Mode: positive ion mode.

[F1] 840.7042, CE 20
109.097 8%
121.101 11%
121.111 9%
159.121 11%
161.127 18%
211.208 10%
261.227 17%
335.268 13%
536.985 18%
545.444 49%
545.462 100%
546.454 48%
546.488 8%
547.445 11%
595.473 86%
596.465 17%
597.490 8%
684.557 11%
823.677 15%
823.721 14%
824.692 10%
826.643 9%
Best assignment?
Ion formula C53H94NO6+; adduct and structure open. A better scan would help confirm this. Estimated probability 0.97. Eluted at 454 s.
Peaks: m/z 121.101 C9H13+; m/z 545.444 C34H59NO4+•; m/z 546.454 C34H60NO4+; m/z 546.488 C35H64NO3+; m/z 595.473 C39H63O4+; m/z 596.465 C38H62NO4+; m/z 597.490 C39H65O4+; m/z 684.557 C43H74NO5+; m/z 823.677 C53H91O6+ loss of NH3

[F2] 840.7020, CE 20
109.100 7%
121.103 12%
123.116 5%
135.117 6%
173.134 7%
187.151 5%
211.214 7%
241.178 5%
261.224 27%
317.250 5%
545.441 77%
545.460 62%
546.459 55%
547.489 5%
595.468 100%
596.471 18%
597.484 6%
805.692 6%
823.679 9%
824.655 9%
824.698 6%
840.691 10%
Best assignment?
Ion formula C53H94NO6+; adduct and structure open. A better scan would help confirm this. Eluted at 453 s.

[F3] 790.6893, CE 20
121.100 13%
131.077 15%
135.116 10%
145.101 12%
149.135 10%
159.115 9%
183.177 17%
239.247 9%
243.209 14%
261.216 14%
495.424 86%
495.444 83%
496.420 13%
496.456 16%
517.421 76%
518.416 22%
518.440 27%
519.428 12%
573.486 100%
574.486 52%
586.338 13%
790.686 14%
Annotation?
Ion formula C49H92NO6+; adduct and structure open. A better scan would help confirm this. Eluted at 455 s.

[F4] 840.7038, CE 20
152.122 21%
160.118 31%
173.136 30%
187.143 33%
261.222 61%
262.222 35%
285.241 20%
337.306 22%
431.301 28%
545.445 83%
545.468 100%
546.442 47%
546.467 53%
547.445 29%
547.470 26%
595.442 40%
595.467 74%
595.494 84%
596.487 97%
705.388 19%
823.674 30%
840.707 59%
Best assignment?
Tentative composition C53H94NO6+. Class: Glycerolipids. Estimated probability 0.84. Eluted at 454 s.
Peaks: m/z 261.222 C18H29O+; m/z 285.241 C17H33O3+; m/z 431.301 C26H41NO4+•; m/z 545.445 C34H59NO4+•; m/z 546.467 C35H62O4+•; m/z 595.494 C36H67O6+; m/z 596.487 C35H66NO6+; m/z 840.707 C53H94NO6+ (precursor)

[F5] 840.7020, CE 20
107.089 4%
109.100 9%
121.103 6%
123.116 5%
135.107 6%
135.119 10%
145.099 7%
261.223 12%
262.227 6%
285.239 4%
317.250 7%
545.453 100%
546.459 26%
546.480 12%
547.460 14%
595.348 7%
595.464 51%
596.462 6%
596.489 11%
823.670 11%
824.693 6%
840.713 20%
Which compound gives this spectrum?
Ion formula C53H94NO6+; adduct and structure open. A better scan would help confirm this. Eluted at 453 s.

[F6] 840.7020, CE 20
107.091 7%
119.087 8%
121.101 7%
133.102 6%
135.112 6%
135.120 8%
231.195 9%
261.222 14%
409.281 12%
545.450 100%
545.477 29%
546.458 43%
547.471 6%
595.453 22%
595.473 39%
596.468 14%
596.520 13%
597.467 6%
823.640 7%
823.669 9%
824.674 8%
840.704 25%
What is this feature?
Ion formula C53H94NO6+; adduct and structure open. Some main peaks are unassigned, so the spectrum may be mixed. Eluted at 452 s.

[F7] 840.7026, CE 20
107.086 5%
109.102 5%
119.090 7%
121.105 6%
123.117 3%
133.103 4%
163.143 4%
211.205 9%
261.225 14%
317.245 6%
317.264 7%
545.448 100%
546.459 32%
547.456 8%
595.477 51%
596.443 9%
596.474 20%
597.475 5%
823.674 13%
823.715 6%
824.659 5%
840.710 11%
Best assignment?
Ion formula C53H94NO6+; adduct and structure open. A better scan would help confirm this. Eluted at 452 s.

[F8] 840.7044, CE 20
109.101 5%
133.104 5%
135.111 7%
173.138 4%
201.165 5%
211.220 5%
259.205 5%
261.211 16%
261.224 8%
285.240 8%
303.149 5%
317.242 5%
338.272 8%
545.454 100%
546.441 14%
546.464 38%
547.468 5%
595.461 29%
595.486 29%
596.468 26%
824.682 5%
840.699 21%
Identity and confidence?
Ion formula C53H94NO6+; adduct and structure open. Class: Glycerolipids. A better scan would help confirm this. Estimated probability 0.98. Eluted at 449 s.
Peaks: m/z 109.101 C8H13+; m/z 259.205 C18H27O+; m/z 545.454 C35H61O4+; m/z 546.464 C35H62O4+•; m/z 595.461 C38H61NO4+•; m/z 596.468 C38H62NO4+; m/z 840.699 C53H94NO6+ (precursor)

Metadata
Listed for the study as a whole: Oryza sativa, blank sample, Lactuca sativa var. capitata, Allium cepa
Instrument: Waters Xevo G2 Q-Tof
Sample: growth med: soil (promix and vermiculite); tissue: leaf, stem; cultivar: Superior corn; organism: Zea mays subsp. Mays
Title: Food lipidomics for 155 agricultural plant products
